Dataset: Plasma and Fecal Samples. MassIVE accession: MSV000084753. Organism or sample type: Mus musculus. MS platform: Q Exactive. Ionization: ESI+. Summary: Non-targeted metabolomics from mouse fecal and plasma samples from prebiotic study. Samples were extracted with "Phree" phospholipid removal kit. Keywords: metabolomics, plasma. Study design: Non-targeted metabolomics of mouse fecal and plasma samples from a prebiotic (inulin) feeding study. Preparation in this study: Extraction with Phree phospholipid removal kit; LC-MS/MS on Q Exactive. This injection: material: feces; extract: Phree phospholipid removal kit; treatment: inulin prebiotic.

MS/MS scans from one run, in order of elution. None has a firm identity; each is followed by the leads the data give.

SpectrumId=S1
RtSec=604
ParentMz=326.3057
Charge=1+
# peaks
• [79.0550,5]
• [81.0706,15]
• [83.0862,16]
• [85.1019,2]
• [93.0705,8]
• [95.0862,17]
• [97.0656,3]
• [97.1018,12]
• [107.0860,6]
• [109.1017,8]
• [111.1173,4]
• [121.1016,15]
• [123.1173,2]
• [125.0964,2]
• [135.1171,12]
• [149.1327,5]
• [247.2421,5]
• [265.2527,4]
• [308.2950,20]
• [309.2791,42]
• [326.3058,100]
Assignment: A weak lead: NAE 18:1, C20H39NO2, [M+H]+.
Peak assignments: 79.0550: C6H7+; 81.0706: C6H9+; 83.0862: C6H11+; 85.1019: C6H13+; 93.0705: C7H9+; 95.0862: C7H11+; 97.0656: C6H9O+; 97.1018: C7H13+; 107.0860: C8H11+; 109.1017: C8H13+; 111.1173: C8H15+; 121.1016: C9H13+; 123.1173: C9H15+; 125.0964: C8H13O+; 135.1171: C10H15+; 149.1327: C11H17+; 247.2421: C18H31+ loss of C2H9NO2; 265.2527: C18H33O+ loss of C2H7NO; 308.2950: C20H38NO+ loss of H2O; 309.2791: C20H37O2+ loss of NH3; 326.3058: C20H40NO2+ precursor

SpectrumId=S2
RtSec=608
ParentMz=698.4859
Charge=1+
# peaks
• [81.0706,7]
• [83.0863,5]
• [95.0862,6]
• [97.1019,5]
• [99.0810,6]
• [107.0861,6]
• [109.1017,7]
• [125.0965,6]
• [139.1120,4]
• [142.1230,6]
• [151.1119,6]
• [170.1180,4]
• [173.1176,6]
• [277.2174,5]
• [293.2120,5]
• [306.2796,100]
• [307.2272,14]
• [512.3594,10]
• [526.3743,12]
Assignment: Best ion formula, uncertain: C38H68NO10+.
Peak assignments: 81.0706: C6H9+; 83.0863: C6H11+; 95.0862: C7H11+; 97.1019: C7H13+; 99.0810: C6H11O+; 107.0861: C8H11+; 109.1017: C8H13+; 125.0965: C8H13O+; 139.1120: C9H15O+; 142.1230: C8H16NO+; 151.1119: C10H15O+; 170.1180: C9H16NO2+; 173.1176: C9H17O3+; 277.2174: C18H29O2+; 293.2120: C18H29O3+; 306.2796: C20H36NO+; 307.2272: C19H31O3+; 512.3594: C28H50NO7+; 526.3743: C29H52NO7+

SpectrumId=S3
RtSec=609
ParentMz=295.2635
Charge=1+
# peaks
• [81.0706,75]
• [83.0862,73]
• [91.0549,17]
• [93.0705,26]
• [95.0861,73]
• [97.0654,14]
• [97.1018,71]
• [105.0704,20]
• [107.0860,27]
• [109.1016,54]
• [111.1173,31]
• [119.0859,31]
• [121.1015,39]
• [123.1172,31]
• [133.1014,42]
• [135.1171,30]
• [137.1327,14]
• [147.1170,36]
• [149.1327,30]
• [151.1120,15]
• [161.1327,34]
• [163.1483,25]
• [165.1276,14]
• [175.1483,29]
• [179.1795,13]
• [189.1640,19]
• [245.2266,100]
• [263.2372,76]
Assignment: Ion C19H35O2+, likely [M+H]+ of C19H34O2; structure open. Likely class: Fatty Acyls.
Peak assignments: 81.0706: C6H9+; 83.0862: C6H11+; 91.0549: C7H7+; 93.0705: C7H9+; 95.0861: C7H11+; 97.0654: C6H9O+; 97.1018: C7H13+; 105.0704: C8H9+; 107.0860: C8H11+; 109.1016: C8H13+; 111.1173: C8H15+; 119.0859: C9H11+; 121.1015: C9H13+; 123.1172: C9H15+; 133.1014: C10H13+; 135.1171: C10H15+; 137.1327: C10H17+; 147.1170: C11H15+; 149.1327: C11H17+; 151.1120: C10H15O+; 161.1327: C12H17+; 163.1483: C12H19+; 165.1276: C11H17O+; 179.1795: C13H23+; 245.2266: C18H29+ loss of CH6O2; 263.2372: C18H31O+ loss of CH4O

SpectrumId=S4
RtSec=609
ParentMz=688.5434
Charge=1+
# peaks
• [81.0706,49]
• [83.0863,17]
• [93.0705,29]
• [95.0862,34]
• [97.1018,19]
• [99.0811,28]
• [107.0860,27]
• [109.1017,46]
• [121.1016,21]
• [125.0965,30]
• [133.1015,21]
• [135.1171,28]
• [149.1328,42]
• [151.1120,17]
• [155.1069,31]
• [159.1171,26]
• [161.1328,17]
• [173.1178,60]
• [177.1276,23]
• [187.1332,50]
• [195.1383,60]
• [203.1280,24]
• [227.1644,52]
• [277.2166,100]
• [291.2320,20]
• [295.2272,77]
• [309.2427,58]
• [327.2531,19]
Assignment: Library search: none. Formula candidates: C42H75NO4P+, score 0.22. Low-mass fragments fit 173.1178 C9H17O3+, 161.1328 C12H17+, 159.1171 C12H15+, 149.1328 C11H17+, 135.1171 C10H15+, 133.1015 C10H13+, 125.0965 C8H13O+, 121.1016 C9H13+, 109.1017 C8H13+, 107.0860 C8H11+, 99.0811 C6H11O+, 97.1018 C7H13+, 95.0862 C7H11+, 93.0705 C7H9+, 83.0863 C6H11+, 81.0706 C6H9+.

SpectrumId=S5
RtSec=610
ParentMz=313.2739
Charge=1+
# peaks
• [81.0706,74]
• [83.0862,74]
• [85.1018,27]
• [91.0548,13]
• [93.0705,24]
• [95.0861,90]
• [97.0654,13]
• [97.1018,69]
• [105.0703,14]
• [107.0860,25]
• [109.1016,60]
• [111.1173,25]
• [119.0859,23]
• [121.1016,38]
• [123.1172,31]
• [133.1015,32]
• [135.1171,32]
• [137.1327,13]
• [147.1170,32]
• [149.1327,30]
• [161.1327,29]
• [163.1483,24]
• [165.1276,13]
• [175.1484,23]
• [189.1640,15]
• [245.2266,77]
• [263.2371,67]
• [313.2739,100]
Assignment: Probably FA 18:1;O methyl ester, C19H36O3, as [M+H]+.
Peak assignments: 81.0706: C6H9+; 83.0862: C6H11+; 85.1018: C6H13+; 91.0548: C7H7+; 93.0705: C7H9+; 95.0861: C7H11+; 97.0654: C6H9O+; 97.1018: C7H13+; 105.0703: C8H9+; 107.0860: C8H11+; 109.1016: C8H13+; 111.1173: C8H15+; 119.0859: C9H11+; 121.1016: C9H13+; 123.1172: C9H15+; 133.1015: C10H13+; 135.1171: C10H15+; 137.1327: C10H17+; 147.1170: C11H15+; 149.1327: C11H17+; 161.1327: C12H17+; 163.1483: C12H19+; 165.1276: C11H17O+; 245.2266: C18H29+ loss of CH8O3; 263.2371: C18H31O+ loss of CH6O2; 313.2739: C19H37O3+ precursor

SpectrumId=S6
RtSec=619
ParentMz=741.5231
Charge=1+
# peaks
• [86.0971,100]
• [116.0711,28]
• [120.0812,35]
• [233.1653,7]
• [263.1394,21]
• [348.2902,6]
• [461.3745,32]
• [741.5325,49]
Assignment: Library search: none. Formula: undetermined. Low-mass fragments fit 120.0812 C8H10N+, 116.0711 C5H10NO2+, 86.0971 C5H12N+.

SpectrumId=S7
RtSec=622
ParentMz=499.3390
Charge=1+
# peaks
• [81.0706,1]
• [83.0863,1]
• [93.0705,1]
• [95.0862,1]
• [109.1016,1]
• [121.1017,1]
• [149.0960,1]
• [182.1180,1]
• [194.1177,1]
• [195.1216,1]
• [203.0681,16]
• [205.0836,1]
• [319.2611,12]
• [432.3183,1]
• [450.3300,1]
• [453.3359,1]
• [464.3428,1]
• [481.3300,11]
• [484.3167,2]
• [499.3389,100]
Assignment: Ion C29H48NaO5+, likely [M+Na]+ of C29H48O5; structure open. Another ion of the same compound would help confirm this.
Peak assignments: 81.0706: C6H9+; 83.0863: C6H11+; 93.0705: C7H9+; 95.0862: C7H11+; 109.1016: C8H13+; 121.1017: C9H13+; 149.0960: C10H13O+; 203.0681: C10H12NaO3+; 205.0836: C10H14NaO3+; 319.2611: C19H36NaO2+; 453.3359: C28H46NaO3+ loss of CH2O2; 481.3300: C29H46NaO4+ loss of H2O; 499.3389: C29H48NaO5+ precursor

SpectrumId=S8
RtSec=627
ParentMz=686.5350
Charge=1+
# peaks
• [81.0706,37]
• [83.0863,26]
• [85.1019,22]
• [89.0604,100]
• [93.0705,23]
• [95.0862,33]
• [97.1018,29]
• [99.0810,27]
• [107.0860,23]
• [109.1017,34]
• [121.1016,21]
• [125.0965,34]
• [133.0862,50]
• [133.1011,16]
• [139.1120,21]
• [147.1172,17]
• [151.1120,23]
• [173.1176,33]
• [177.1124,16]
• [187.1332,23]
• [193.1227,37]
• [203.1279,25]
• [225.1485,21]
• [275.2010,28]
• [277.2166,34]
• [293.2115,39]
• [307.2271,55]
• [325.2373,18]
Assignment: Best ion formula, uncertain: C42H72NO6+. Another ion of the same compound would help confirm this.
Peak assignments: 81.0706: C6H9+; 83.0863: C6H11+; 85.1019: C6H13+; 93.0705: C7H9+; 95.0862: C7H11+; 97.1018: C7H13+; 99.0810: C6H11O+; 107.0860: C8H11+; 109.1017: C8H13+; 121.1016: C9H13+; 125.0965: C8H13O+; 133.1011: C10H13+; 139.1120: C9H15O+; 147.1172: C11H15+; 151.1120: C10H15O+; 173.1176: C9H17O3+; 187.1332: C10H19O3+; 193.1227: C12H17O2+; 203.1279: C10H19O4+; 225.1485: C13H21O3+; 275.2010: C18H27O2+; 277.2166: C18H29O2+; 293.2115: C18H29O3+; 307.2271: C19H31O3+; 325.2373: C19H33O4+

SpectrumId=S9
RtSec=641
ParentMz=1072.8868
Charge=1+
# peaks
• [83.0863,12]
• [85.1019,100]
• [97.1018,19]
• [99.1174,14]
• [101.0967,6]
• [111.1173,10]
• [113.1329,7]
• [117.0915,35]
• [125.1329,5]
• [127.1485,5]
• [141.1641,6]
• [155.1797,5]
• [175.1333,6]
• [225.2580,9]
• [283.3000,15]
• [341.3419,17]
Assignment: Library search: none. Formula: undetermined. Low-mass fragments fit 141.1641 C10H21+, 117.0915 C6H13O2+, 113.1329 C8H17+, 111.1173 C8H15+, 101.0967 C6H13O+, 99.1174 C7H15+, 97.1018 C7H13+, 85.1019 C6H13+, 83.0863 C6H11+.

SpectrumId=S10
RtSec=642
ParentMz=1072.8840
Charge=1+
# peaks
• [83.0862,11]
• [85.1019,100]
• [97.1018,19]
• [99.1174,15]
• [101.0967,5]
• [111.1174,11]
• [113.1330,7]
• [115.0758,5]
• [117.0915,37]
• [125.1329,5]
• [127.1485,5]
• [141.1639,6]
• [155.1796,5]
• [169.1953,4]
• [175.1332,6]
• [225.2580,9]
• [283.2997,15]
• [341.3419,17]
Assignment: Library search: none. Formula: undetermined. Low-mass fragments fit 155.1796 C11H23+, 141.1639 C10H21+, 127.1485 C9H19+, 125.1329 C9H17+, 117.0915 C6H13O2+, 115.0758 C6H11O2+, 113.1330 C8H17+, 111.1174 C8H15+, 101.0967 C6H13O+, 99.1174 C7H15+, 97.1018 C7H13+, 85.1019 C6H13+, 83.0862 C6H11+.

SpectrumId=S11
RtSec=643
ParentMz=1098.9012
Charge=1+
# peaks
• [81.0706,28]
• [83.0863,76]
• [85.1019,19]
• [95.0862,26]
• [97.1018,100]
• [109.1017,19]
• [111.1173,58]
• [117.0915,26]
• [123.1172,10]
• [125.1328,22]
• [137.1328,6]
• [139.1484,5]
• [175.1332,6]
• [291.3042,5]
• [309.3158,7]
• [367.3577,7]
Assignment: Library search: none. Formula: undetermined. Low-mass fragments fit 137.1328 C10H17+, 125.1328 C9H17+, 123.1172 C9H15+, 117.0915 C6H13O2+, 111.1173 C8H15+, 109.1017 C8H13+, 97.1018 C7H13+, 95.0862 C7H11+, 85.1019 C6H13+, 83.0863 C6H11+, 81.0706 C6H9+.

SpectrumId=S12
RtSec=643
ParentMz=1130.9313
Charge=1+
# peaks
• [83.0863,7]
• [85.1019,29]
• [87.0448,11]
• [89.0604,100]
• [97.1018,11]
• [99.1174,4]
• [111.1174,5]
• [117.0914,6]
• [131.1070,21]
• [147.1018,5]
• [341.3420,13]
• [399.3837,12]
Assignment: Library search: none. Formula: undetermined. Low-mass fragments fit 131.1070 C7H15O2+, 117.0914 C6H13O2+, 111.1174 C8H15+, 97.1018 C7H13+, 89.0604 C4H9O2+, 87.0448 C4H7O2+, 85.1019 C6H13+, 83.0863 C6H11+.

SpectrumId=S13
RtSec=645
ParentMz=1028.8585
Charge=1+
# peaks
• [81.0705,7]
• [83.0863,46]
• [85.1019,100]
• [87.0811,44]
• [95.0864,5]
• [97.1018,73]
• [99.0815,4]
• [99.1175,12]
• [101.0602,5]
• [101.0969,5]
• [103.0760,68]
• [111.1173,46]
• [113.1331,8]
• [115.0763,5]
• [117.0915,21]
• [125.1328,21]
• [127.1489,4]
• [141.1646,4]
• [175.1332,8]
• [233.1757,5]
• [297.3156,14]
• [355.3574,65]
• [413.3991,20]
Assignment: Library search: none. Formula: undetermined. Low-mass fragments fit 125.1328 C9H17+, 117.0915 C6H13O2+, 113.1331 C8H17+, 111.1173 C8H15+, 103.0760 C5H11O2+, 101.0602 C5H9O2+, 99.1175 C7H15+, 97.1018 C7H13+, 87.0811 C5H11O+, 85.1019 C6H13+, 83.0863 C6H11+, 81.0705 C6H9+.

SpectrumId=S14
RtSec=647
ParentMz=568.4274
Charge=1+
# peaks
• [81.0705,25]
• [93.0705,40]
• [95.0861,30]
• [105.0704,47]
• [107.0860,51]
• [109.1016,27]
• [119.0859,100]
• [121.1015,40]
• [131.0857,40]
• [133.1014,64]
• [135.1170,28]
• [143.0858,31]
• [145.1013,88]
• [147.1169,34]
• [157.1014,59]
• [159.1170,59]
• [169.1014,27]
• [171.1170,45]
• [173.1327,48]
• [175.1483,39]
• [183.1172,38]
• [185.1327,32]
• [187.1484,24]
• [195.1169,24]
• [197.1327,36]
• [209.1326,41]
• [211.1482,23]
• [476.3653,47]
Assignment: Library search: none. Formula candidates: C38H54N3O+, score 0.15. Low-mass fragments fit 173.1327 C13H17+, 171.1170 C13H15+, 169.1014 C13H13+, 159.1170 C12H15+, 157.1014 C12H13+, 147.1169 C11H15+, 145.1013 C11H13+, 143.0858 C11H11+, 135.1170 C10H15+, 133.1014 C10H13+, 131.0857 C10H11+, 121.1015 C9H13+, 119.0859 C9H11+, 109.1016 C8H13+, 107.0860 C8H11+, 105.0704 C8H9+, 95.0861 C7H11+, 93.0705 C7H9+, 81.0705 C6H9+.

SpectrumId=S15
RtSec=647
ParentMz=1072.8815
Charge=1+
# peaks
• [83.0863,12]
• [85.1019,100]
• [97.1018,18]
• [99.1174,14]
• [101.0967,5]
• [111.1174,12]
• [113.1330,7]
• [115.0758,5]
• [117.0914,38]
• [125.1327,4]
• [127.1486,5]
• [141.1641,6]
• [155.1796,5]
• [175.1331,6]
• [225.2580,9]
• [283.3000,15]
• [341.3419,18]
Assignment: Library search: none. Formula: undetermined. Low-mass fragments fit 155.1796 C11H23+, 141.1641 C10H21+, 117.0914 C6H13O2+, 113.1330 C8H17+, 111.1174 C8H15+, 101.0967 C6H13O+, 99.1174 C7H15+, 97.1018 C7H13+, 85.1019 C6H13+, 83.0863 C6H11+.

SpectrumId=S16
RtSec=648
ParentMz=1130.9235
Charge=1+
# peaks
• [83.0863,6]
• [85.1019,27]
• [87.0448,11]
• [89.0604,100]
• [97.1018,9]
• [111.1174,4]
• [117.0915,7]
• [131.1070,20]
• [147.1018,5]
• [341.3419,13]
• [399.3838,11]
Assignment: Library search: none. Formula: undetermined. Low-mass fragments fit 131.1070 C7H15O2+, 117.0915 C6H13O2+, 97.1018 C7H13+, 89.0604 C4H9O2+, 87.0448 C4H7O2+, 85.1019 C6H13+, 83.0863 C6H11+.

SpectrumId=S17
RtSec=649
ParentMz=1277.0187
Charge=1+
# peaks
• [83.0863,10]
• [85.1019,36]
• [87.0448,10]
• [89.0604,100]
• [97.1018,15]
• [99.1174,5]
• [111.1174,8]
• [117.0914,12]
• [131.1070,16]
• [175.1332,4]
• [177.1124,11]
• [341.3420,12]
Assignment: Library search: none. Formula: undetermined. Low-mass fragments fit 131.1070 C7H15O2+, 117.0914 C6H13O2+, 111.1174 C8H15+, 99.1174 C7H15+, 97.1018 C7H13+, 89.0604 C4H9O2+, 87.0448 C4H7O2+, 85.1019 C6H13+, 83.0863 C6H11+.

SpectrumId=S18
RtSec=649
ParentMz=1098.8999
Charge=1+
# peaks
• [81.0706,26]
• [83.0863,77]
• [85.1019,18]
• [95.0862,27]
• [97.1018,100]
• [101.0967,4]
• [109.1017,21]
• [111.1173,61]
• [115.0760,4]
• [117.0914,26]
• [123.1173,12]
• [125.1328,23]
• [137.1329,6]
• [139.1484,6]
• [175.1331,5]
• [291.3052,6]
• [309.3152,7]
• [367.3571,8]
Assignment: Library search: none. Formula: undetermined. Low-mass fragments fit 139.1484 C10H19+, 137.1329 C10H17+, 125.1328 C9H17+, 123.1173 C9H15+, 117.0914 C6H13O2+, 111.1173 C8H15+, 109.1017 C8H13+, 97.1018 C7H13+, 95.0862 C7H11+, 85.1019 C6H13+, 83.0863 C6H11+, 81.0706 C6H9+.

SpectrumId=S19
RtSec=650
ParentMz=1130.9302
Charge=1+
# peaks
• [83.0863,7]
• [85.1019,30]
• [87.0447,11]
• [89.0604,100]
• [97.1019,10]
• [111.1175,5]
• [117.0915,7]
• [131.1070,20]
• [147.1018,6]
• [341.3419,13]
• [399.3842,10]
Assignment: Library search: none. Formula: undetermined. Low-mass fragments fit 131.1070 C7H15O2+, 117.0915 C6H13O2+, 111.1175 C8H15+, 97.1019 C7H13+, 89.0604 C4H9O2+, 87.0447 C4H7O2+, 85.1019 C6H13+, 83.0863 C6H11+.
